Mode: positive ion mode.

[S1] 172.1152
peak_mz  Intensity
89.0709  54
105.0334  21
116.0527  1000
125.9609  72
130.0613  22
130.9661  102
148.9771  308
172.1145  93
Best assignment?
C9H18NS+; most likely C9H17NS as [M+H]+. No structure assigned. Retention 2.8 min.
Assigned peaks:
172.1145 = C9H18NS+ precursor
116.0527 = C5H10NS+ loss of C4H8
Ranked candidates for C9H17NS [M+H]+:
CC1=NC(CC(C)C)SC1C (0.07)
CCC(C)CCCCN=C=S (in silico) (0.03)
not listed (0.90)

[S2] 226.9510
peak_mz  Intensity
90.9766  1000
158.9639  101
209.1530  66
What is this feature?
Reads as inorganic or metal-containing ion. Retention 3.3 min.

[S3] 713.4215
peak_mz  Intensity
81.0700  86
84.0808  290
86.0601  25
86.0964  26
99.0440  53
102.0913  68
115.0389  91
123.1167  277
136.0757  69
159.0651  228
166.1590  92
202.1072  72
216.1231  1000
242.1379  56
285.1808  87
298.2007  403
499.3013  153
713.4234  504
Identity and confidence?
Tentative composition C36H61N2O12+. Retention 2.5 min.
Assigned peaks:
713.4234 = C36H61N2O12+ precursor
499.3013 = C25H43N2O8+
298.2007 = C16H28NO4+
285.1808 = C14H25N2O4+
242.1379 = C12H20NO4+
216.1231 = C10H18NO4+
202.1072 = C9H16NO4+
166.1590 = C11H20N+
159.0651 = C7H11O4+
136.0757 = C8H10NO+
123.1167 = C9H15+
115.0389 = C5H7O3+
102.0913 = C5H12NO+
99.0440 = C5H7O2+
84.0808 = C5H10N+
81.0700 = C6H9+

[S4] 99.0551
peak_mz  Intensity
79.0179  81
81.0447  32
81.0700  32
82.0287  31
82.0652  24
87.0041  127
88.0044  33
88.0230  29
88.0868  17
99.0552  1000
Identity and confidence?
C4H7N2O+; most likely C4H6N2O as [M+H]+. No structure assigned. Retention 2.8 min.

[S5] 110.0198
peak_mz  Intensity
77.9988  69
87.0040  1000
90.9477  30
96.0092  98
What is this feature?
Likely magnesium adduct ion: MgC2H4N3O+. Retention 3.3 min.

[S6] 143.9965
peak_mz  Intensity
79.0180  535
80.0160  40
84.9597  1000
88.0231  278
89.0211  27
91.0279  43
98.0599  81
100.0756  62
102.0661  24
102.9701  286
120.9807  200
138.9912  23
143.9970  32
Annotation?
Likely calcium adduct ion: CaC3H6NO3+. Retention 3.1 min.

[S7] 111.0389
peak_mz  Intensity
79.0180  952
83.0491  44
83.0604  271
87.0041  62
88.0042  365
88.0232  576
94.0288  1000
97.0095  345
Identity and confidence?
No formula scored well. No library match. Retention 2.4 min.

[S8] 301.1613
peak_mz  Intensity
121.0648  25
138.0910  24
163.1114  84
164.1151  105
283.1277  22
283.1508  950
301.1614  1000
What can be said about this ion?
Neutral losses: H2O to 283.1508. Fragments with one fitting formula: 163.1114 C11H15O+. Candidate ion formulas, none certain: C13H26NaO6+ 0.18. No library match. Retention 3.0 min.

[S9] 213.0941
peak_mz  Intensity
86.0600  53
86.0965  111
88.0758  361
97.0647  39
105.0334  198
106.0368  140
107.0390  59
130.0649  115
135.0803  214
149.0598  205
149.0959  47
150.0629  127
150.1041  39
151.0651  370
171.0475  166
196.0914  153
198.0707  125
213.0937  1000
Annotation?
Neutral losses: C3H6 to 171.0475. Fragments with one fitting formula: 149.0959 C10H13O+, 135.0803 C9H11O+, 97.0647 C6H9O+, 88.0758 C4H10NO+, 86.0600 C4H8NO+. No formula scored well. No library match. Retention 2.7 min.

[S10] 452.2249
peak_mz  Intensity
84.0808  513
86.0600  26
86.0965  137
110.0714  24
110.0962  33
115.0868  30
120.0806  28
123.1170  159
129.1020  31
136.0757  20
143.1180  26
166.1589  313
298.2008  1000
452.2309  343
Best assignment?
[M+Na]+ of C21H35NO8; best candidate, uncertain: COC(=O)CCC(=O)OCCN1C(C)(C)CC(OC(=O)CCC(=O)OC)CC1(C)C. Retention 2.4 min.
Assigned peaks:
298.2008 = C16H28NO4+ loss of C5H7NaO4
166.1589 = C11H20N+
123.1170 = C9H15+
86.0965 = C5H12N+
84.0808 = C5H10N+
Ranked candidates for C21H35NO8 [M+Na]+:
COC(=O)CCC(=O)OCCN1C(C)(C)CC(OC(=O)CCC(=O)OC)CC1(C)C (0.51)
not listed (0.49)

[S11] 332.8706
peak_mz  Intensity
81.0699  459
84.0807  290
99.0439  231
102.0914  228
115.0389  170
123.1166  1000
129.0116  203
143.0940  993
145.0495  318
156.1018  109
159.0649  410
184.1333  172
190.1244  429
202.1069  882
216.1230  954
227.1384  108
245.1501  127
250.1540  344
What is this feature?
Fragments with one fitting formula: 123.1166 C9H15+, 115.0389 C5H7O3+, 102.0914 C5H12NO+, 99.0439 C5H7O2+, 84.0807 C5H10N+, 81.0699 C6H9+. No formula scored well. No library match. Retention 2.9 min.

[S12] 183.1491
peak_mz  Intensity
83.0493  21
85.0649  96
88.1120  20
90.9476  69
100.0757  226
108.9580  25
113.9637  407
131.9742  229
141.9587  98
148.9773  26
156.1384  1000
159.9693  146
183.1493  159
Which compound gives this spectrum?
C10H19N2O+; most likely C10H18N2O as [M+H]+. No structure assigned. A better scan would help confirm this. Retention 2.7 min.
Assigned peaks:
183.1493 = C10H19N2O+ precursor
156.1384 = C9H18NO+ loss of HCN
100.0757 = C5H10NO+ loss of C5H9N
85.0649 = C5H9O+ loss of C5H10N2

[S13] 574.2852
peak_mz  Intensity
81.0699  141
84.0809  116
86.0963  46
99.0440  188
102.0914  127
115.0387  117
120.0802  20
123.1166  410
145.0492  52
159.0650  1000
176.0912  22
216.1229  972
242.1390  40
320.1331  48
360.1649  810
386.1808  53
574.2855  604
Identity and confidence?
Tentative composition C27H44NO12+. Retention 2.9 min.
Assigned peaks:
574.2855 = C27H44NO12+ precursor
386.1808 = C18H28NO8+ loss of C9H16O4
360.1649 = C16H26NO8+
320.1331 = C13H22NO8+
242.1390 = C12H20NO4+
216.1229 = C10H18NO4+
159.0650 = C7H11O4+
145.0492 = C6H9O4+
123.1166 = C9H15+
115.0387 = C5H7O3+
102.0914 = C5H12NO+
99.0440 = C5H7O2+
86.0963 = C5H12N+
84.0809 = C5H10N+
81.0699 = C6H9+

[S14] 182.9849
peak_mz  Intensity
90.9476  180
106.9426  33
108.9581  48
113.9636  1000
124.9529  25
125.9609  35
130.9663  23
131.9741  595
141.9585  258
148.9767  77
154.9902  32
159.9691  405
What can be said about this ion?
Reads as inorganic or metal-containing ion. Retention 3.0 min.

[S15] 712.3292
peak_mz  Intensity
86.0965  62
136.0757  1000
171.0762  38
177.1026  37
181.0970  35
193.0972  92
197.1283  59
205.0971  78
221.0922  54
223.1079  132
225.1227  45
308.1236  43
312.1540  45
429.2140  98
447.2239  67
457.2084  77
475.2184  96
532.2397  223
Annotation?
C34H46N7O10+; most likely C34H45N7O10 as [M+H]+. No structure assigned. Retention 2.3 min.
Assigned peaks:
532.2397 = C25H34N5O8+ loss of C9H12N2O2
475.2184 = C23H31N4O7+
457.2084 = C23H29N4O6+
429.2140 = C22H29N4O5+
308.1236 = C14H18N3O5+
225.1227 = C11H17N2O3+
223.1079 = C11H15N2O3+
221.0922 = C11H13N2O3+
205.0971 = C11H13N2O2+
197.1283 = C10H17N2O2+
193.0972 = C10H13N2O2+
136.0757 = C8H10NO+
86.0965 = C5H12N+
Ranked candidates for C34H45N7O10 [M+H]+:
CC(C)CC(NC(=O)C1CCC(=O)N1)C(=O)NC(CO)C(=O)NC(Cc1ccc(O)cc1)C(=O)NCC(=O)NC(Cc1ccc(O)cc1)C(N)=O (in silico) (0.11)
CCC(C)C(NC(=O)C1CCC(=O)N1)C(=O)NC(CO)C(=O)NC(Cc1ccc(O)cc1)C(=O)NCC(=O)NC(Cc1ccc(O)cc1)C(N)=O (in silico) (0.03)
not listed (0.86)

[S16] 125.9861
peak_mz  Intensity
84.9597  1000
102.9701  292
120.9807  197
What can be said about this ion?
Likely calcium adduct ion: CaC3H4NO2+. Retention 2.7 min.

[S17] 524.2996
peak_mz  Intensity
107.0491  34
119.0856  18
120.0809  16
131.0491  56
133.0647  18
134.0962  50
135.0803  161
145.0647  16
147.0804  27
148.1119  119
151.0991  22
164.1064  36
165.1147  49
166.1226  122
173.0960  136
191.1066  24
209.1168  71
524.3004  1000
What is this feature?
Tentative composition C31H42NO6+. Retention 3.1 min.
Assigned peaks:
524.3004 = C31H42NO6+ precursor
209.1168 = C12H17O3+
191.1066 = C12H15O2+
173.0960 = C12H13O+
166.1226 = C10H16NO+
165.1147 = C10H15NO+•
164.1064 = C10H14NO+
151.0991 = C9H13NO+•
148.1119 = C10H14N+
147.0804 = C10H11O+
145.0647 = C10H9O+
135.0803 = C9H11O+
134.0962 = C9H12N+
133.0647 = C9H9O+
131.0491 = C9H7O+
120.0809 = C8H10N+
119.0856 = C9H11+
107.0491 = C7H7O+

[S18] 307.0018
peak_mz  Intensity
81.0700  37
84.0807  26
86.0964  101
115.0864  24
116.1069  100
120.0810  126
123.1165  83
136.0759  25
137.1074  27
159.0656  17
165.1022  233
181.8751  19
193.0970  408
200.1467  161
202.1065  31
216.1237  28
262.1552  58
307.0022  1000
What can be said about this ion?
The ion is C10H9ClN4NaO2S+. This ion alone may not settle the call. Much of the strong signal is not assigned to this ion. Retention 2.4 min.

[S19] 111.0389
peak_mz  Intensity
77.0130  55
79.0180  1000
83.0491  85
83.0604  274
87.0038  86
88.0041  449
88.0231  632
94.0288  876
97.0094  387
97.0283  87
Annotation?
No formula scored well. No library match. Retention 2.8 min.

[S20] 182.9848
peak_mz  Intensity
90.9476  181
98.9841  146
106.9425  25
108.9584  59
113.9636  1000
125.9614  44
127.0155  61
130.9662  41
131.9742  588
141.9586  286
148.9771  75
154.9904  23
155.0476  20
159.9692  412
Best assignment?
Reads as inorganic or metal-containing ion. Retention 2.6 min.

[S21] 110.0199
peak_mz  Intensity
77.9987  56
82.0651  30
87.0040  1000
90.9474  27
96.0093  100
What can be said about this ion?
Likely magnesium adduct ion: MgC2H4N3O+. Retention 2.8 min.

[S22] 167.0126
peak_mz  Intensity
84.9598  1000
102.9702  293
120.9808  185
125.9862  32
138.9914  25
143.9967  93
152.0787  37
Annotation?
Reads as inorganic or metal-containing ion. Retention 2.7 min.

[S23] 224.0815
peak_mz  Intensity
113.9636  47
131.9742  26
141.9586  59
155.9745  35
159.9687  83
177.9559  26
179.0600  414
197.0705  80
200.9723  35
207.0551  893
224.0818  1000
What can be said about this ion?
[M+H]+ of C13H9N3O, probably phenazine-1-carboxamide, NC(=O)c1cccc2nc3ccccc3nc12. Class: Diazanaphthalenes. Retention 3.0 min.
Assigned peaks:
224.0818 = C13H10N3O+ precursor
207.0551 = C13H7N2O+ loss of NH3
197.0705 = C12H9N2O+ loss of HCN
179.0600 = C12H7N2+ loss of CH3NO
Ranked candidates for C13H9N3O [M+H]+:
phenazine-1-carboxamide, NC(=O)c1cccc2nc3ccccc3nc12 (0.86)
not listed (0.14)

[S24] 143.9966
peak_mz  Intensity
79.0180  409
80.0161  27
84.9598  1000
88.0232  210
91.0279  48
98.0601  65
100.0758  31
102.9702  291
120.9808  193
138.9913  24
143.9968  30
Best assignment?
Likely calcium adduct ion: CaC3H6NO3+. Retention 2.6 min.

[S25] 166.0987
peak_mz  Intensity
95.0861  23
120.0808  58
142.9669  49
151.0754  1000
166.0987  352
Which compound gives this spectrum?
Fragments with one fitting formula: 151.0754 C9H11O2+, 120.0808 C8H10N+. No formula scored well. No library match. Retention 2.7 min.

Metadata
Organism or sample type: Homo sapiens
MS platform: Q Exactive
Extract: methanol-water (1:1)
Material: tooth powder
Method: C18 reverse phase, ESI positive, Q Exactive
Clinical group: no disease reported
Study: phase2 1000 teeth
Keywords: Teeth, Stains
